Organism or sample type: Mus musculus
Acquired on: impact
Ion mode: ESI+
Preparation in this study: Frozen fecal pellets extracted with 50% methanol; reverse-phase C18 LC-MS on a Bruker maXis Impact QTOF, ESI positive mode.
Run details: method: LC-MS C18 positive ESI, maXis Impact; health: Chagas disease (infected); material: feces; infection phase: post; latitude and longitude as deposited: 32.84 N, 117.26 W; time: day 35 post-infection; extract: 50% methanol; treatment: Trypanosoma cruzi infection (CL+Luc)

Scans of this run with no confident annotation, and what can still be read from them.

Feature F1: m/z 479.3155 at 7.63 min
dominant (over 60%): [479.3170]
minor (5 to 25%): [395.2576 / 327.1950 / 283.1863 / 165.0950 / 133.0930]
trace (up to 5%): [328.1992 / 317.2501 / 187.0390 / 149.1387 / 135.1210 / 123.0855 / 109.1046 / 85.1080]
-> Tentative composition C29H44NaO4+. A better scan would help confirm this.

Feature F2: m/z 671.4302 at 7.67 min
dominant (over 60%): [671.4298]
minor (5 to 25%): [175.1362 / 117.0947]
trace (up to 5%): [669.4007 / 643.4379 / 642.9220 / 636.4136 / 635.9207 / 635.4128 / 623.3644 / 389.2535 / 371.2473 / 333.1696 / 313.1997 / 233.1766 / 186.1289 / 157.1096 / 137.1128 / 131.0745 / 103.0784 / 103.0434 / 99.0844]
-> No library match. No formula scored well. Losses from the precursor: CO to 643.4379, 2 H2O to 635.4128.

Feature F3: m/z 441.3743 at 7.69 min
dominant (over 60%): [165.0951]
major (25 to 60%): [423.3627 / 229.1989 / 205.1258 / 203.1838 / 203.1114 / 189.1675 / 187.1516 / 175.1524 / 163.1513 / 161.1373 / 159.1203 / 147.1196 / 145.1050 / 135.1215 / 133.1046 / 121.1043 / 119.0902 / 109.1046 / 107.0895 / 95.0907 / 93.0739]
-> Ion formula C30H49O2+; adduct and structure open. A better scan would help confirm this. Much of the strong signal is not assigned to this ion.

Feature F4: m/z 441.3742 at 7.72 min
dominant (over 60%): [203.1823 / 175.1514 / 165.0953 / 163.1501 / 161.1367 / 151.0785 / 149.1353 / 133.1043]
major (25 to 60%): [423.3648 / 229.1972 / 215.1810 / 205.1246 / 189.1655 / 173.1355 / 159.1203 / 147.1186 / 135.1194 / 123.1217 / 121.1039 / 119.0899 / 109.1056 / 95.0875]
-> Ion formula C30H49O2+; adduct and structure open. A better scan would help confirm this. Much of the strong signal is not assigned to this ion.

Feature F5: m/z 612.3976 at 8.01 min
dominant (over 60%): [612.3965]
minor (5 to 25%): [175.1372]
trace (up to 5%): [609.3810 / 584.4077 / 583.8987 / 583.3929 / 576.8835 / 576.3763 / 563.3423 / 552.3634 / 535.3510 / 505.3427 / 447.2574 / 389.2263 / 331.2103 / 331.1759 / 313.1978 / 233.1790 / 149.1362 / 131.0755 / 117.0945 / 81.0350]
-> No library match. No formula scored well. Losses from the precursor: 2 H2O to 576.3763.

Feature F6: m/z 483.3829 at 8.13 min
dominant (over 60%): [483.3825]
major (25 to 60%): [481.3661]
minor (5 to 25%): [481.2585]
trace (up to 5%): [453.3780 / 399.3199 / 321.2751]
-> Tentative composition C30H52NaO3+. A better scan would help confirm this.

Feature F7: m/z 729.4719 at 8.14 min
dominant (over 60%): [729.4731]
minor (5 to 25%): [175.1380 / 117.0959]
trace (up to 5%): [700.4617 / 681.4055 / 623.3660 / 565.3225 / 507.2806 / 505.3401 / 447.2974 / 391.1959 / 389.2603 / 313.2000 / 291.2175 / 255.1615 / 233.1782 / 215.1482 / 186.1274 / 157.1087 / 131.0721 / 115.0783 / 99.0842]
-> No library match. No formula scored well.

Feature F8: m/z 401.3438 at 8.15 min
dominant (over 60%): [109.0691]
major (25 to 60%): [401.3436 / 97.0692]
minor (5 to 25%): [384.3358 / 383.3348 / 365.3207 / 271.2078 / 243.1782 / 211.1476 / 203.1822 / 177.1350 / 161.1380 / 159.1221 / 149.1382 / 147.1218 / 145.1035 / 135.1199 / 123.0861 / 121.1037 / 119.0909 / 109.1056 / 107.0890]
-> Ion C27H45O2+, likely [M+H]+ of C27H44O2; structure open. Much of the strong signal is not assigned to this ion.
